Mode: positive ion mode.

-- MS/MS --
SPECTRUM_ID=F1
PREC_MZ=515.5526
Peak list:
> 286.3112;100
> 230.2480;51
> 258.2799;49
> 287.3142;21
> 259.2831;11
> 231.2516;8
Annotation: Tentative composition C32H71N2O2+. Eluted at 7.8 min.
Peaks:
286.3112 C18H40NO+
258.2799 C16H36NO+
230.2480 C14H32NO+
Ranked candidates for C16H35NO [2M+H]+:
CCCCCCCCCCCCCNC(C)CO (in silico), p=0.07
1-(tridecylamino)propan-1-ol, CCCCCCCCCCCCCNC(O)CC, p=0.07
not listed, p=0.86

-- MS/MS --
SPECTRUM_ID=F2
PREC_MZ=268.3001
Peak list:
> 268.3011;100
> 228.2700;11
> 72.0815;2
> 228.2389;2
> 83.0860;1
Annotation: Likely formula C18H37N ([M+H]+, ion C18H38N+). Eluted at 7.9 min.
Peaks:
268.3011 C18H38N+ precursor
228.2700 C15H34N+
83.0860 C6H11+
72.0815 C4H10N+
Ranked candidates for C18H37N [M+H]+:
Oleylamine, CCCCCCCCC=CCCCCCCCCN, p=0.32
not listed, p=0.68

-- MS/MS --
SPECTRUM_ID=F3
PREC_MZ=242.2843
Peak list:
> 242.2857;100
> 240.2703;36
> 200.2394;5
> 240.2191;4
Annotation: Tentative composition C16H36N+. Possibly formed in the source. Eluted at 7.9 min.

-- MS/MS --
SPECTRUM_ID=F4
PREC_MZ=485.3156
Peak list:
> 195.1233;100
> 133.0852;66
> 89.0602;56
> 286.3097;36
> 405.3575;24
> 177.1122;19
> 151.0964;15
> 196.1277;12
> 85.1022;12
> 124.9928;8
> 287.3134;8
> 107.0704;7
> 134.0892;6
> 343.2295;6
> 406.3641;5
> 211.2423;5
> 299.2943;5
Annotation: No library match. Formula: undetermined. Mass differences fit SO3 to 405.3575. Small ions: 107.0704 C4H11O3+, 89.0602 C4H9O2+. Eluted at 7.9 min.

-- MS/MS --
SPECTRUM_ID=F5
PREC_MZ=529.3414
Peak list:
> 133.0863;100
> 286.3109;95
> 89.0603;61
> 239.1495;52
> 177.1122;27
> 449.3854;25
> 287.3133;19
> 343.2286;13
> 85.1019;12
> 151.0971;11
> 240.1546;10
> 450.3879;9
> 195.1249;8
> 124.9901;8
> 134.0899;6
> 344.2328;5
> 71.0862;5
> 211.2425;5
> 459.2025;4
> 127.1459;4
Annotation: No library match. Formula: undetermined. Mass differences fit SO3 to 449.3854. Small ions: 133.0863 C6H13O3+, 89.0603 C4H9O2+, 85.1019 C6H13+, 71.0862 C5H11+. Eluted at 7.9 min.

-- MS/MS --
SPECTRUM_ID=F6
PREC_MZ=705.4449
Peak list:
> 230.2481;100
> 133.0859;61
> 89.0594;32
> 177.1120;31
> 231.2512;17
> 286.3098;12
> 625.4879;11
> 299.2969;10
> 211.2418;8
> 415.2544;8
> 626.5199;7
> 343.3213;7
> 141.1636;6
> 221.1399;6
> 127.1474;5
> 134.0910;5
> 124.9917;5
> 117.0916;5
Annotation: Tentative composition C36H65O13+. Much of the strong signal is not assigned to this ion. Eluted at 8.0 min.

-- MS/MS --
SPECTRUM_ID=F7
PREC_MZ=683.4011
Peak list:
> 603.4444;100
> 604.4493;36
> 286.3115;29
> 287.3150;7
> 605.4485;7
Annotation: Likely formula C31H64O12S ([M+Na]+, ion C31H64NaO12S+). Eluted at 8.0 min.
Peaks:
603.4444 C31H64NaO9+
Ranked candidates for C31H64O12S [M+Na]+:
CCCCCCCCCCCCCCCOCCOCCOCCOCCOCCOCCOCCOCCOS(=O)(=O)O (in silico), p=0.19
not listed, p=0.81

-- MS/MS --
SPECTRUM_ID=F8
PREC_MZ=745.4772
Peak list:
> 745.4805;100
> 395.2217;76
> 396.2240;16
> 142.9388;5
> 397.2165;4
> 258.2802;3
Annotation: Tentative composition C41H71NaO8P+. This ion alone may not settle the call. Eluted at 8.0 min.

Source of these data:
Source given for the study: food metagenome
Mass spectrometer: maXis
Extract: ethanol-water (9:1)
Method: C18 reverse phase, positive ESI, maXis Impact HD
Title: GFOP - Food - Plate1-26;28
Repository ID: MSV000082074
